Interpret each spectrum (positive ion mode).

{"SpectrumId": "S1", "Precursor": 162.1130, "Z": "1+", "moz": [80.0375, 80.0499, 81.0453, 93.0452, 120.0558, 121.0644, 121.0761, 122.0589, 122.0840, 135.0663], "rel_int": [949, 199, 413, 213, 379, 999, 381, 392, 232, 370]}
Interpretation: The ion is C7H16NO3+. This scan alone may not settle the call. Much of the strong signal is not assigned to this ion. Elutes at 11.9 min.

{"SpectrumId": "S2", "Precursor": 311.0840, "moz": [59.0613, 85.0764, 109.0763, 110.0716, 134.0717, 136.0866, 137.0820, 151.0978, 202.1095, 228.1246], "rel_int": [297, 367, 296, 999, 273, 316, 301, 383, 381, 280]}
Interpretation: Small ions: 109.0763 C6H9N2+, 85.0764 C4H9N2+, 59.0613 C2H7N2+. No formula scored well. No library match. Elutes at 11.9 min.

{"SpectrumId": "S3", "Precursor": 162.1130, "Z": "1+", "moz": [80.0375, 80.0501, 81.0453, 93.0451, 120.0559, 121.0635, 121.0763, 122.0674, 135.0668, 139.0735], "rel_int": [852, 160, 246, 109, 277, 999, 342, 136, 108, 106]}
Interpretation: The ion is C7H16NO3+. This scan alone may not settle the call. Much of the strong signal is not assigned to this ion. Elutes at 11.9 min.

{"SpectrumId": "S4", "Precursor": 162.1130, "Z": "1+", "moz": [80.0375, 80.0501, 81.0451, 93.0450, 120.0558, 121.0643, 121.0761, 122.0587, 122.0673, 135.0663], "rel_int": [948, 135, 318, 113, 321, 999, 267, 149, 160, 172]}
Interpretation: The ion is C7H16NO3+. This scan alone may not settle the call. Much of the strong signal is not assigned to this ion. Elutes at 11.9 min.

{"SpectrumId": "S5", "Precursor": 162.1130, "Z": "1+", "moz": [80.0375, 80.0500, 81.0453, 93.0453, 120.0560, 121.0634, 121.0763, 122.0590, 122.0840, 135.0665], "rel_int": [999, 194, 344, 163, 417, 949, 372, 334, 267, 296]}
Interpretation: The ion is C7H16NO3+. This scan alone may not settle the call. Much of the strong signal is not assigned to this ion. Elutes at 11.9 min.

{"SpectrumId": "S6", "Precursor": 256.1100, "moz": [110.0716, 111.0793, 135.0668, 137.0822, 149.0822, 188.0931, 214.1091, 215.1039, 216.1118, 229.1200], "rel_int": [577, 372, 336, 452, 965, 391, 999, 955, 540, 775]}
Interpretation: Likely magnesium adduct ion: MgC18H16+. Estimated probability 0.51. Elutes at 11.9 min.

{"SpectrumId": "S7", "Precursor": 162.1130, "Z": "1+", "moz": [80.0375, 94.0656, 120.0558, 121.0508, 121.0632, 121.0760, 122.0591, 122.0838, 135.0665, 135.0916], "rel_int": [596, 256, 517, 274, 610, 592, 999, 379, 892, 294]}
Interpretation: The ion is C7H16NO3+. This scan alone may not settle the call. Much of the strong signal is not assigned to this ion. Elutes at 11.9 min.

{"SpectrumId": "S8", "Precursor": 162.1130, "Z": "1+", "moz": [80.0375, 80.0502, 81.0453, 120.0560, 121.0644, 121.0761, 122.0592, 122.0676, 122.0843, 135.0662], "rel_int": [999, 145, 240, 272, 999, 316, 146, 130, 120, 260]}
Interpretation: The ion is C7H16NO3+. This scan alone may not settle the call. Much of the strong signal is not assigned to this ion. Elutes at 11.9 min.

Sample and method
Source given for the study: chemicals
Instrument: Q Exactive Plus
Time: 45 min
Dose: 100 uM
Setting: Glass surface
Material: carnitine
Title: Swabbing Project Massive Documents data
Tags: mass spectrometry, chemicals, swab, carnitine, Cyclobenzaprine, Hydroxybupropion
